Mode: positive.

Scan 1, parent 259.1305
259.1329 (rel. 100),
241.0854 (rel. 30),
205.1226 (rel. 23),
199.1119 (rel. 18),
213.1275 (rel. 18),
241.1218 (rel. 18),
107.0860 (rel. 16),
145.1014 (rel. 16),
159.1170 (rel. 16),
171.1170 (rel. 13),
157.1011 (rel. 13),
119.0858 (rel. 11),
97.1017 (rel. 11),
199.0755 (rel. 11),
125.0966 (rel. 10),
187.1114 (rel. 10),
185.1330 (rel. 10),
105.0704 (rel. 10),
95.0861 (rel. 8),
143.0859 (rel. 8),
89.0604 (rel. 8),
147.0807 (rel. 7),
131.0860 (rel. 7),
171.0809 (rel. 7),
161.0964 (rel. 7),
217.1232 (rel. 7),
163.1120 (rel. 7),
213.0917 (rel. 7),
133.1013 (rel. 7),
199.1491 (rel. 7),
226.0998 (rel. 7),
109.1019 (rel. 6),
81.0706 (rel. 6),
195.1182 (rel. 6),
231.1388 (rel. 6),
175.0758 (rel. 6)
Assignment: Ion C14H20NaO3+, likely [M+Na]+ of C14H20O3; structure open. (p = 0.81). RT = 471 s.
Peak formulas, by exact mass: 81.0706 = C6H9+ (C8H11NaO3 lost); 95.0861 = C7H11+ (C7H9NaO3 lost); 97.1017 = C7H13+ (C7H7NaO3 lost); 105.0704 = C8H9+ (C6H11NaO3 lost); 107.0860 = C8H11+ (C6H9NaO3 lost); 109.1019 = C8H13+ (C6H7NaO3 lost); 119.0858 = C9H11+ (C5H9NaO3 lost); 125.0966 = C8H13O+ (C6H7NaO2 lost); 131.0860 = C10H11+ (C4H9NaO3 lost); 143.0859 = C11H11+ (C3H9NaO3 lost); 147.0807 = C10H11O+ (C4H9NaO2 lost); 157.1011 = C12H13+ (C2H7NaO3 lost); 159.1170 = C12H15+ (C2H5NaO3 lost); 161.0964 = C11H13O+ (C3H7NaO2 lost); 163.1120 = C11H15O+ (C3H5NaO2 lost); 171.0809 = C12H11O+ (C2H9NaO2 lost); 171.1170 = C13H15+ (CH5NaO3 lost); 175.0758 = C11H11O2+ (C3H9NaO lost); 185.1330 = C14H17+ (H3NaO3 lost); 199.1119 = C14H15O+ (H5NaO2 lost); 205.1226 = C13H17O2+ (CH3NaO lost); 217.1232 = C14H17O2+ (H3NaO lost); 259.1329 = precursor

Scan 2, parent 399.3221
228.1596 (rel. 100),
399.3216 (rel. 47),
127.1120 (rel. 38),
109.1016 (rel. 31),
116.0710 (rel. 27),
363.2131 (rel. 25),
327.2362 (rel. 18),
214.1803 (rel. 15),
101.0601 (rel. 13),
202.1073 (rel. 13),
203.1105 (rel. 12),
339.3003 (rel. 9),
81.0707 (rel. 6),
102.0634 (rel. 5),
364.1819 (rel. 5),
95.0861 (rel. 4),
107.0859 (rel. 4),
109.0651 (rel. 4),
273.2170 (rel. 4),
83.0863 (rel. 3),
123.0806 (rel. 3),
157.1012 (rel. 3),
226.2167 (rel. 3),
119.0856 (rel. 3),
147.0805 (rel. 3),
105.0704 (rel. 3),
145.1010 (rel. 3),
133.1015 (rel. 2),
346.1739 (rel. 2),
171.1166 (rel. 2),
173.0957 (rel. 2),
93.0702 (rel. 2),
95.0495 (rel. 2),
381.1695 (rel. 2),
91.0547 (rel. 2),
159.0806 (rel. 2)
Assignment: Ion formula probably C22H43N2O4+. (p = 0.56). RT = 461 s.
Peak formulas, by exact mass: 81.0707 = C6H9+; 95.0861 = C7H11+; 101.0601 = C5H9O2+; 109.1016 = C8H13+; 116.0710 = C5H10NO2+; 127.1120 = C8H15O+; 202.1073 = C9H16NO4+ (C13H27N lost); 214.1803 = C12H24NO2+ (C10H19NO2 lost); 228.1596 = C12H22NO3+ (C10H21NO lost); 399.3216 = precursor

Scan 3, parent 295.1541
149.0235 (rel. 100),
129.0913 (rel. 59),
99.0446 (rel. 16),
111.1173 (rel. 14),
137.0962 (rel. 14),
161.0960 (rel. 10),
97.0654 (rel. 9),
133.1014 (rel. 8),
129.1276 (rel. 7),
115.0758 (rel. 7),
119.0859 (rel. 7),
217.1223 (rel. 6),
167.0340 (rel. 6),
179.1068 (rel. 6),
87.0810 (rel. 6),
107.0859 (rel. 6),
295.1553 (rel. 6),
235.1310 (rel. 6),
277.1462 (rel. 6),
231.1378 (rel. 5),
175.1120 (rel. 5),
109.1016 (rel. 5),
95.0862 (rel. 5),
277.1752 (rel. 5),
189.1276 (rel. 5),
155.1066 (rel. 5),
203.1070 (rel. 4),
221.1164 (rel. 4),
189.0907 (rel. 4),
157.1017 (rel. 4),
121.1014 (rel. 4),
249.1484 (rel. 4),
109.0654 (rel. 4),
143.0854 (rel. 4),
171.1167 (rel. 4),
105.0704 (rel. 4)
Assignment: [M+H]+ of C16H22O5; best candidate, uncertain: Mono(2-ethyl-5-hydroxyhexyl)phthalate, CCC(CCC(C)O)COC(=O)c1ccccc1C(=O)O. (p = 0.50). RT = 473 s.
Peak formulas, by exact mass: 87.0810 = C5H11O+; 95.0862 = C7H11+; 97.0654 = C6H9O+ (C10H14O4 lost); 99.0446 = C5H7O2+ (C11H16O3 lost); 107.0859 = C8H11+ (C8H12O5 lost); 109.1016 = C8H13+ (C8H10O5 lost); 111.1173 = C8H15+ (C8H8O5 lost); 115.0758 = C6H11O2+ (C10H12O3 lost); 119.0859 = C9H11+ (C7H12O5 lost); 129.0913 = C7H13O2+ (C9H10O3 lost); 129.1276 = C8H17O+ (C8H6O4 lost); 137.0962 = C9H13O+ (C7H10O4 lost); 149.0235 = C8H5O3+ (C8H18O2 lost); 155.1066 = C9H15O2+ (C7H8O3 lost); 161.0960 = C11H13O+ (C5H10O4 lost); 167.0340 = C8H7O4+ (C8H16O lost); 175.1120 = C12H15O+ (C4H8O4 lost); 179.1068 = C11H15O2+ (C5H8O3 lost); 189.1276 = C13H17O+ (C3H6O4 lost); 203.1070 = C13H15O2+ (C3H8O3 lost); 217.1223 = C14H17O2+ (C2H6O3 lost); 231.1378 = C15H19O2+ (CH2O2 + H2O lost); 295.1553 = precursor
Chance of each structure for C16H22O5 [M+H]+: Mono(2-ethyl-5-hydroxyhexyl)phthalate, CCC(CCC(C)O)COC(=O)c1ccccc1C(=O)O (0.50); 2-(2-ethyl-4-hydroxyhexoxy)carbonylbenzoic acid, CCC(O)CC(CC)COC(=O)c1ccccc1C(=O)O (0.03); not listed (0.47)

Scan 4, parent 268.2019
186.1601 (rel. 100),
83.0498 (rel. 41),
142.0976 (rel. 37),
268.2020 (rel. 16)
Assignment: Ion formula probably C14H26N3O2+. (p = 0.88). RT = 471 s.
Peak formulas, by exact mass: 83.0498 = C5H7O+ (C9H19N3O lost); 142.0976 = C6H12N3O+ (C8H14O lost); 186.1601 = C9H20N3O+ (C5H6O lost); 268.2020 = precursor

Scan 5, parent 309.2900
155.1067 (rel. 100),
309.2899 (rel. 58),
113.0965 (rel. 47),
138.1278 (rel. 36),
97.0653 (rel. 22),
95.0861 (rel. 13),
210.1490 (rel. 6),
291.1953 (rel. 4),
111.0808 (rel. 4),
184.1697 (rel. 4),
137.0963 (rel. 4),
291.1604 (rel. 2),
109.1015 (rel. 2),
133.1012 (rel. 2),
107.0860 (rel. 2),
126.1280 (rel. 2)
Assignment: Ion formula probably C19H37N2O+. This ion alone may not settle the call. (p = 0.61). RT = 471 s.
Peak formulas, by exact mass: 95.0861 = C7H11+; 97.0653 = C6H9O+; 111.0808 = C7H11O+ (C12H26N2 lost); 113.0965 = C7H13O+ (C12H24N2 lost); 138.1278 = C9H16N+ (C10H21NO lost); 309.2899 = precursor

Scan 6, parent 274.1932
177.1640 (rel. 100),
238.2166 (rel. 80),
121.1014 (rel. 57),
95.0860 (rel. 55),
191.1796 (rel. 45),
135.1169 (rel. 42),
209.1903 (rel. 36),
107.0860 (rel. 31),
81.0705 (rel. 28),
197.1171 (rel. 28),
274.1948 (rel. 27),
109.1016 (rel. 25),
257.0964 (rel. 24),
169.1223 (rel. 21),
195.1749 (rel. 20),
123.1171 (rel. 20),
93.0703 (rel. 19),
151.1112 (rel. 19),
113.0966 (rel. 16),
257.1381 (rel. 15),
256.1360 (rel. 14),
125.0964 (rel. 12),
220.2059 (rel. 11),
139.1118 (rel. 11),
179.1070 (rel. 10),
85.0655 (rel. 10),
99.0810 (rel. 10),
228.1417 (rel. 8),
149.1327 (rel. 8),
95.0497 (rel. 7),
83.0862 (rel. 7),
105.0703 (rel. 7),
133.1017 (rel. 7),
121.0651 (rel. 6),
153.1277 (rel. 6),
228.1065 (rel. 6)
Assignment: Precursor loses HCl to 238.2166. Fragments with one fitting formula: 153.1277 C10H17O+, 149.1327 C11H17+, 139.1118 C9H15O+, 135.1169 C10H15+, 125.0964 C8H13O+, 123.1171 C9H15+, 121.0651 C8H9O+, 113.0966 C7H13O+, 109.1016 C8H13+, 107.0860 C8H11+, 105.0703 C8H9+, 99.0810 C6H11O+, 95.0860 C7H11+, 95.0497 C6H7O+, 93.0703 C7H9+, 85.0655 C5H9O+, 83.0862 C6H11+, 81.0705 C6H9+. RT = 471 s

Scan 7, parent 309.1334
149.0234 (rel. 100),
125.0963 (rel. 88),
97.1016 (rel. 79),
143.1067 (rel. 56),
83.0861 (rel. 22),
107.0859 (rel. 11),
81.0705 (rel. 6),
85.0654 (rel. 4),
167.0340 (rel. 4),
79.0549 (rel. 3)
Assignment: Likely Mono-(2-ethyl-5-carboxypentyl) phthalate, CCC(CCCC(=O)O)COC(=O)c1ccccc1C(=O)O or a close isomer (C16H20O6, [M+H]+). (p = 0.80). RT = 454 s.
Peak formulas, by exact mass: 81.0705 = C6H9+; 83.0861 = C6H11+; 85.0654 = C5H9O+; 97.1016 = C7H13+; 107.0859 = C8H11+; 125.0963 = C8H13O+ (C8H8O5 lost); 143.1067 = C8H15O2+ (C8H6O4 lost); 149.0234 = C8H5O3+ (C8H16O3 lost)
Chance of each structure for C16H20O6 [M+H]+: Mono-(2-ethyl-5-carboxypentyl) phthalate, CCC(CCCC(=O)O)COC(=O)c1ccccc1C(=O)O (0.48); mono[2-(carboxymethyl)hexyl] phthalate, CCCCC(COC(=O)c1ccccc1C(=O)O)CC(=O)O (0.18); mono(7-carboxyheptyl) phthalate, O=C(O)CCCCCCCOC(=O)c1ccccc1C(=O)O (0.04); Mono(2-ethyl-5-carboxypentyl) terephthalate, CCC(CCCC(=O)O)COC(=O)c1ccc(C(=O)O)cc1 (0.03); not listed (0.27)

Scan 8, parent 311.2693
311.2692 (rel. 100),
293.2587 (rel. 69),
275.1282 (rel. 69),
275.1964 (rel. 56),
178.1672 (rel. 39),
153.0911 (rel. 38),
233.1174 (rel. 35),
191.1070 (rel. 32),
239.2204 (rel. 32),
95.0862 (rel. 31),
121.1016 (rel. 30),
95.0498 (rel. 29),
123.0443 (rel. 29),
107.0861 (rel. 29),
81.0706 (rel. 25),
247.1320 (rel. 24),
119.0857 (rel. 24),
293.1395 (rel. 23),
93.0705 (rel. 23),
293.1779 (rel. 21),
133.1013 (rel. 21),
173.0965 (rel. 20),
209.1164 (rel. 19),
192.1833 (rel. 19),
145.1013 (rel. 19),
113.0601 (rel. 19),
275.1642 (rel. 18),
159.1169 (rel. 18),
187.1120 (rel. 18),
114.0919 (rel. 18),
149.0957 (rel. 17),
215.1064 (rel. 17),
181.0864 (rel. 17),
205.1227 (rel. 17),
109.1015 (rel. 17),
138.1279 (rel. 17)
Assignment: Ion formula probably C18H35N2O2+. A better scan would help confirm this. RT = 470 s

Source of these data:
Source given for the study: environmental samples
Instrument: Q Exactive
Preparation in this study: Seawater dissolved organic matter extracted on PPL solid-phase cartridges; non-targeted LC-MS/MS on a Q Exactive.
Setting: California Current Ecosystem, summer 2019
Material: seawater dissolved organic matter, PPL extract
Extract: PPL solid-phase extraction
Study: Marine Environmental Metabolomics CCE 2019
